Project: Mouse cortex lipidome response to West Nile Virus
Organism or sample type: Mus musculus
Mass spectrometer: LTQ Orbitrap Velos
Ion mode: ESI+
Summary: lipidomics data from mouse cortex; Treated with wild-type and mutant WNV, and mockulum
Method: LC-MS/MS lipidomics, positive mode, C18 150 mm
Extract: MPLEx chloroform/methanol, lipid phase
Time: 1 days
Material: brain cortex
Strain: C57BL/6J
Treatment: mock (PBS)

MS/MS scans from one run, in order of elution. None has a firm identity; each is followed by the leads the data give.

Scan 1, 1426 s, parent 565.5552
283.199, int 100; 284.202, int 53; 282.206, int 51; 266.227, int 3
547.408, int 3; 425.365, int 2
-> Ion formula probably C36H71N2O2+. The selected precursor is its M+2 isotope peak.

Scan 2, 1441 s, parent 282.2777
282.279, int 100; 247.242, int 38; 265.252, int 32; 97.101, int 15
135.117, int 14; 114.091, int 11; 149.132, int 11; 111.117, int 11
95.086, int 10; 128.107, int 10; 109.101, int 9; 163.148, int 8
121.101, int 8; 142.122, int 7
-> A weak lead: FA 18:1 amide, C18H35NO, [M+H]+.
Assigned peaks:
- 95.086 C7H11+ (C11H25NO lost)
- 97.101 C7H13+ (C11H23NO lost)
- 109.101 C8H13+ (C10H23NO lost)
- 111.117 C8H15+ (C10H21NO lost)
- 114.091 C6H12NO+ (C12H24 lost)
- 121.101 C9H13+ (C9H23NO lost)
- 128.107 C7H14NO+ (C11H22 lost)
- 135.117 C10H15+ (C8H21NO lost)
- 142.122 C8H16NO+ (C10H20 lost)
- 149.132 C11H17+ (C7H19NO lost)
- 247.242 C18H31+ (H2O + NH3 lost)
- 265.252 C18H33O+ (NH3 lost)
- 282.279 precursor

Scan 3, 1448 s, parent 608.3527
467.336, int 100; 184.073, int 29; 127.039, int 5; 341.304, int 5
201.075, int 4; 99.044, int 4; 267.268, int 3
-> Ion formula probably C29H55NO10P+.
Assigned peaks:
- 127.039 C6H7O3+
- 184.073 C5H15NO4P+
- 341.304 C21H41O3+
- 467.336 C27H47O6+ (C2H8NO4P lost)

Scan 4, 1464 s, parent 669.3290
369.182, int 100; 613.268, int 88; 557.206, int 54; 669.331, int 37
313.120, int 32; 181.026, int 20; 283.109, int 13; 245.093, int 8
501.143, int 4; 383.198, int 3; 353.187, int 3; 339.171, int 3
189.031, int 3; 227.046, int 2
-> Candidate ion formulas, none certain: C34H55O9P2+ (score 0.17, explains 100%); C41H46N2NaO5+ (score 0.13, explains 100%). Neutral losses: C4H8 to 613.268.

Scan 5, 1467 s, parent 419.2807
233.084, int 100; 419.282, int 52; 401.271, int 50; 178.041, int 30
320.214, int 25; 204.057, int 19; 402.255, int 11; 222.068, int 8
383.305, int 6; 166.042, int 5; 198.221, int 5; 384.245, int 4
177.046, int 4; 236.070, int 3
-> Candidate ion formulas, none certain: C25H40ClN2O+ (score 0.56, explains 100%). If right, neutral C25H39ClN2O, [M+H]+. Under C25H40ClN2O+: fragments: 402.255 C25H37ClNO+, 401.271 C25H38ClN2+, 383.305 C25H39N2O+, 320.214 C20H31ClN+, 233.084 C13H14ClN2+, 222.068 C12H13ClNO+, 204.057 C12H11ClN+, 198.221 C13H28N+, 178.041 C10H9ClN+, 166.042 C9H9ClN+. Neutral losses: NH3 to 402.255, H2O to 401.271.

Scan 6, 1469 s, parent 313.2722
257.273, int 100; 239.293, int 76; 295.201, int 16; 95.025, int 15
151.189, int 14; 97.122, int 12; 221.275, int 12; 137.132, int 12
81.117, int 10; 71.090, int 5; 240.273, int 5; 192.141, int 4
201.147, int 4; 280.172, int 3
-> Ion formula C19H37O3+; adduct and structure open. This scan alone may not settle the call.

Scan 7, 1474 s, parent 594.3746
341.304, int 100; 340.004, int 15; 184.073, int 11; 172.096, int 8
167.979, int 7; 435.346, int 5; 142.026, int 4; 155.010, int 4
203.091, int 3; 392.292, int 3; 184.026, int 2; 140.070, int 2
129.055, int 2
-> A weak lead: PE 24:1;O, C29H56NO9P, [M+H]+.
Assigned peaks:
- 172.096 C8H14NO3+
- 184.073 C5H15NO4P+
- 341.304 C21H41O3+
- 435.346 C27H47O4+ (C2H10NO5P lost)

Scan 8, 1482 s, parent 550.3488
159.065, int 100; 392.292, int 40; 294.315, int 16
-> Tentatively CCCCCCCCCCCCC=COCC(COP(=O)(O)OCCNC(=O)CCCCC)OC(C)=O or a related isomer (C27H52NO8P, [M+H]+).
Assigned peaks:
- 159.065 C7H11O4+
- 294.315 C20H40N+
- 392.292 C20H43NO4P+ (C7H10O4 lost)

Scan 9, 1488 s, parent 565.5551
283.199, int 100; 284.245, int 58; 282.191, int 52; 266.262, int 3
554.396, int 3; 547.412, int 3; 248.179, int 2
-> Ion formula probably C36H71N2O2+. The selected precursor is its M+2 isotope peak.

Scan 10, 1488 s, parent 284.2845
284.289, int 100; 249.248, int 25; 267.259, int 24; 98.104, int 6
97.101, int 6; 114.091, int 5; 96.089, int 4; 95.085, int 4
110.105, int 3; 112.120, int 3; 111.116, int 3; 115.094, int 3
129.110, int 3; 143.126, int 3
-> Neutral losses: NH3 to 267.259, H2O + NH3 to 249.248.

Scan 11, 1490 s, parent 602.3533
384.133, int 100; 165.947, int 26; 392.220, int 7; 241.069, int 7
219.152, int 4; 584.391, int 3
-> [M+Na]+ of C34H49N3O5, probably Cn1c(=O)n(Cc2cc(C(C)(C)C)c(O)c(C(C)(C)C)c2)c(=O)n(Cc2cc(C(C)(C)C)c(O)c(C(C)(C)C)c2)c1=O. Class: Benzene and substituted derivatives. This scan alone may not settle the call.
Assigned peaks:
- 392.220 C23H31NNaO3+
Chance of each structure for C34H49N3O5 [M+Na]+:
- Cn1c(=O)n(Cc2cc(C(C)(C)C)c(O)c(C(C)(C)C)c2)c(=O)n(Cc2cc(C(C)(C)C)c(O)c(C(C)(C)C)c2)c1=O: 73%
- other: 27%

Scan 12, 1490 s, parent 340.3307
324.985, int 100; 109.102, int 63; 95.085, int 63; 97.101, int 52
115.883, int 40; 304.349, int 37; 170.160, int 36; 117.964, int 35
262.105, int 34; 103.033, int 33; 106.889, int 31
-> Ion formula probably C20H42N3O+. This scan alone may not settle the call.

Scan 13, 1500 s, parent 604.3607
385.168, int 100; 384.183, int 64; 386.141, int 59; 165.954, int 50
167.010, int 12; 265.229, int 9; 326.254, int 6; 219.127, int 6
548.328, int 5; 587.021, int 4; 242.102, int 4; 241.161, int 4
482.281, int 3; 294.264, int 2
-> Ion formula probably C34H49N3NaO5+. The selected precursor is its M+2 isotope peak.

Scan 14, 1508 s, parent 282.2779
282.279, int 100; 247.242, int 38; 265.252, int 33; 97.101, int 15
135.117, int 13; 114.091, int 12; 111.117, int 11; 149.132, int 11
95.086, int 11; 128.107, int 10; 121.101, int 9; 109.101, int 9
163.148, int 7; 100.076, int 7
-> A weak lead: FA 18:1 amide, C18H35NO, [M+H]+.
Assigned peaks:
- 95.086 C7H11+ (C11H25NO lost)
- 97.101 C7H13+ (C11H23NO lost)
- 100.076 C5H10NO+ (C13H26 lost)
- 109.101 C8H13+ (C10H23NO lost)
- 111.117 C8H15+ (C10H21NO lost)
- 114.091 C6H12NO+ (C12H24 lost)
- 121.101 C9H13+ (C9H23NO lost)
- 128.107 C7H14NO+ (C11H22 lost)
- 135.117 C10H15+ (C8H21NO lost)
- 149.132 C11H17+ (C7H19NO lost)
- 247.242 C18H31+ (H2O + NH3 lost)
- 265.252 C18H33O+ (NH3 lost)
- 282.279 precursor

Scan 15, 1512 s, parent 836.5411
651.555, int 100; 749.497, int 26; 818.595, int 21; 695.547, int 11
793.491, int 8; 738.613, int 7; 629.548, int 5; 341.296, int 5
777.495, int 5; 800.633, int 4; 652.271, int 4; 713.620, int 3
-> Likely formula C46H78NO10P ([M+H]+, ion C46H79NO10P+). Class: Glycerophospholipids. This scan alone may not settle the call.
Assigned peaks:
- 629.548 C41H73O4+
- 651.555 C40H75O6+ (C6H4NO4P lost)

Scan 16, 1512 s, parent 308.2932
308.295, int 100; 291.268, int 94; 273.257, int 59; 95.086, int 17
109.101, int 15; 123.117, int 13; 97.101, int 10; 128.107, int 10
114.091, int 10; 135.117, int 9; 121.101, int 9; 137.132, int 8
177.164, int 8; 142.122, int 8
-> Likely the lipid FA 20:2 amide (C20H37NO, [M+H]+).
Assigned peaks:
- 95.086 C7H11+
- 97.101 C7H13+
- 109.101 C8H13+ (C12H25NO lost)
- 114.091 C6H12NO+ (C14H26 lost)
- 121.101 C9H13+ (C11H25NO lost)
- 123.117 C9H15+ (C11H23NO lost)
- 128.107 C7H14NO+ (C13H24 lost)
- 135.117 C10H15+ (C10H23NO lost)
- 137.132 C10H17+ (C10H21NO lost)
- 142.122 C8H16NO+ (C12H22 lost)
- 177.164 C13H21+ (C7H17NO lost)
- 273.257 C20H33+ (H2O + NH3 lost)
- 291.268 C20H35O+ (NH3 lost)
- 308.295 precursor

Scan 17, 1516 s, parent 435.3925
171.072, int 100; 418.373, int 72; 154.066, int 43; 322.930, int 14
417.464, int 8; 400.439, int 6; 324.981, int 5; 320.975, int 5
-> Ion formula C27H51N2O2+; adduct and structure open. This scan alone may not settle the call. Much of the strong signal is not assigned to this ion.

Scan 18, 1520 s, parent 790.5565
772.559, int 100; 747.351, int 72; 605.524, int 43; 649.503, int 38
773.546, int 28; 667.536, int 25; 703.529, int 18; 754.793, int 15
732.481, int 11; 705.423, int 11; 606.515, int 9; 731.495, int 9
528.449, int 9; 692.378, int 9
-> Ion formula probably C42H81NO10P+.

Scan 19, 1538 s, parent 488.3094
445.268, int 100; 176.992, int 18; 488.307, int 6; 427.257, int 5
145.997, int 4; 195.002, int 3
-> Likely the lipid LPE O-18:1 (C23H48NO6P, [M+Na]+).
Assigned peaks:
- 176.992 C3H7NaO5P+
- 427.257 C21H41NaO5P+ (C2H7NO lost)
- 445.268 C21H43NaO6P+ (C2H5N lost)
- 488.307 precursor

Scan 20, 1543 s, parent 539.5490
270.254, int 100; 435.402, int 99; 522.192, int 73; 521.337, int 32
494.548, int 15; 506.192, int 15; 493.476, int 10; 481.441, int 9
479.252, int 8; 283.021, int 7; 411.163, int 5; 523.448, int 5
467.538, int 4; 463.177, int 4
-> Ion formula probably C34H71N2O2+. This scan alone may not settle the call. Much of the strong signal is not assigned to this ion.

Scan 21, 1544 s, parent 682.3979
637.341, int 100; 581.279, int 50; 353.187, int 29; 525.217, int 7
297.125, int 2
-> Neutral losses: C2H7N to 637.341.

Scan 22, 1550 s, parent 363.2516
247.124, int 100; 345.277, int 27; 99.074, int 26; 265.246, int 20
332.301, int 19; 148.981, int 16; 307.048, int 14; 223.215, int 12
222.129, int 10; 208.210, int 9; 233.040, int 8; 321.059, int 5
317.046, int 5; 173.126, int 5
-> Ion formula C22H35O4+; adduct and structure open. This scan alone may not settle the call. Much of the strong signal is not assigned to this ion.

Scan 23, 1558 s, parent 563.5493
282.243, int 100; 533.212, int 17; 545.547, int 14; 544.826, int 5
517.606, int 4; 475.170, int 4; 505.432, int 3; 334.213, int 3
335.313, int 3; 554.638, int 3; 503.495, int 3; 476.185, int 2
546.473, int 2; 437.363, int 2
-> Ion formula probably C36H71N2O2+.
Assigned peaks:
- 282.243 C17H32NO2+

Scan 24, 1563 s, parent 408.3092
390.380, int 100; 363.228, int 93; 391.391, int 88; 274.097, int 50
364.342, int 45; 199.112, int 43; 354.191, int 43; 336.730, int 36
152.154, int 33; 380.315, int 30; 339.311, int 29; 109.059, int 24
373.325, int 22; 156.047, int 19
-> Ion formula probably C24H42NO4+.

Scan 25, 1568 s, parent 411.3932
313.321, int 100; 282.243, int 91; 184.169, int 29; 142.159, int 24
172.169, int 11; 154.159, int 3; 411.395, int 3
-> Likely formula C25H50N2O2 ([M+H]+, ion C25H51N2O2+). Class: Fatty Acyls.
Assigned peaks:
- 142.159 C9H20N+
- 172.169 C10H22NO+
- 184.169 C11H22NO+
- 282.243 C17H32NO2+ (C8H19N lost)
- 313.321 C19H41N2O+ (C6H10O lost)
- 411.395 precursor

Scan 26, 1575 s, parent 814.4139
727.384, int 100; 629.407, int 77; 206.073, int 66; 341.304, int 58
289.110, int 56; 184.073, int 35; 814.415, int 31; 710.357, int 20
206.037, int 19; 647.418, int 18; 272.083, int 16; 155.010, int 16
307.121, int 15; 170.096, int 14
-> By mass alone: 170.096 C12H12N+.

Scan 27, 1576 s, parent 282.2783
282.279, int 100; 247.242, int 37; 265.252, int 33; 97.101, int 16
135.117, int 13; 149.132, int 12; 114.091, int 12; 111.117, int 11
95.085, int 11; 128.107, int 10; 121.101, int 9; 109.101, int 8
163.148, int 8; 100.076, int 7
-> A weak lead: FA 18:1 amide, C18H35NO, [M+H]+.
Assigned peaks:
- 95.085 C7H11+ (C11H25NO lost)
- 97.101 C7H13+ (C11H23NO lost)
- 100.076 C5H10NO+ (C13H26 lost)
- 109.101 C8H13+ (C10H23NO lost)
- 111.117 C8H15+ (C10H21NO lost)
- 114.091 C6H12NO+ (C12H24 lost)
- 121.101 C9H13+ (C9H23NO lost)
- 128.107 C7H14NO+ (C11H22 lost)
- 135.117 C10H15+ (C8H21NO lost)
- 149.132 C11H17+ (C7H19NO lost)
- 247.242 C18H31+ (H2O + NH3 lost)
- 265.252 C18H33O+ (NH3 lost)
- 282.279 precursor

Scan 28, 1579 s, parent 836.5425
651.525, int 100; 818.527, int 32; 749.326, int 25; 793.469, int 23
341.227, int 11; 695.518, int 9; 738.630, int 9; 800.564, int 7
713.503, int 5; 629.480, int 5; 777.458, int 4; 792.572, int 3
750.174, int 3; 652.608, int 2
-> Ion formula C46H79NO10P+; adduct and structure open. Class: Glycerophospholipids. This scan alone may not settle the call.
Assigned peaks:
- 341.227 C26H29+
- 629.480 C39H65O6+
- 695.518 C44H72O4P+ (C2H7NO6 lost)

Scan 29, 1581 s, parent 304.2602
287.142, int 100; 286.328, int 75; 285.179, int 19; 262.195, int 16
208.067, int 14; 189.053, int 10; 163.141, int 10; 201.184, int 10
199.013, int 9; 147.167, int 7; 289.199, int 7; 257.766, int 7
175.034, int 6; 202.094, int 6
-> Ion formula C18H35NNaO+; adduct and structure open. This ion alone may not settle the call. Much of the strong signal is not assigned to this ion.
